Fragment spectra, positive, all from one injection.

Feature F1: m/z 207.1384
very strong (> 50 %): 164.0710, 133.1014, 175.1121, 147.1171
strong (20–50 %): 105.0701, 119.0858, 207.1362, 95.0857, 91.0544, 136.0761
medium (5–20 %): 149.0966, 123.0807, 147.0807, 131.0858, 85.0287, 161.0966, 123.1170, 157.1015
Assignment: Composition C13H19O2+; not identified further. (p = 1.00). Retention 4.2 min.
Assigned peaks: 85.0287: C4H5O2+; 91.0544: C7H7+; 95.0857: C7H11+; 105.0701: C8H9+; 119.0858: C9H11+ (C4H8O2 lost); 123.0807: C8H11O+ (C5H8O lost); 123.1170: C9H15+ (C4H4O2 lost); 131.0858: C10H11+ (C3H8O2 lost); 133.1014: C10H13+ (C3H6O2 lost); 147.0807: C10H11O+ (C3H8O lost); 147.1171: C11H15+ (C2H4O2 lost); 149.0966: C10H13O+ (C3H6O lost); 157.1015: C12H13+ (CH6O2 lost); 161.0966: C11H13O+ (C2H6O lost); 175.1121: C12H15O+ (CH4O lost); 207.1362: C13H19O2+ (precursor)

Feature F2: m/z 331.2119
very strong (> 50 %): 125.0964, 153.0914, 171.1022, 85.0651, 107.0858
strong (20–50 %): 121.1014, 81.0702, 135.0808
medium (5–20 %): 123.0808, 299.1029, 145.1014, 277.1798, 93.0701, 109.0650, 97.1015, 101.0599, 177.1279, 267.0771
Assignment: Tentative composition C17H31O6+. (p = 0.57). Retention 4.2 min.
Assigned peaks: 81.0702: C6H9+; 85.0651: C5H9O+; 93.0701: C7H9+; 97.1015: C7H13+; 101.0599: C5H9O2+; 107.0858: C8H11+; 109.0650: C7H9O+; 121.1014: C9H13+; 123.0808: C8H11O+; 125.0964: C8H13O+; 135.0808: C9H11O+; 145.1014: C11H13+; 153.0914: C9H13O2+; 171.1022: C9H15O3+; 177.1279: C12H17O+; 277.1798: C17H25O3+ (3 H2O lost)

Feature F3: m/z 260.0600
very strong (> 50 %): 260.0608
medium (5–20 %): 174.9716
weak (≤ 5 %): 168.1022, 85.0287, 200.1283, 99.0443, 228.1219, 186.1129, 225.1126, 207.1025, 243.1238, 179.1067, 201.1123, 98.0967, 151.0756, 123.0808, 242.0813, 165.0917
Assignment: Low-mass fragments fit 168.1022 C9H14NO2+, 99.0443 C5H7O2+, 98.0967 C6H12N+, 85.0287 C4H5O2+. Retention 4.2 min.

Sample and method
Source given for the study: environmental samples
Acquired on: Q Exactive
Material: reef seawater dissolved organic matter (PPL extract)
Setting: coral reef, Moorea
Extract: solid-phase extraction (PPL)
Dataset: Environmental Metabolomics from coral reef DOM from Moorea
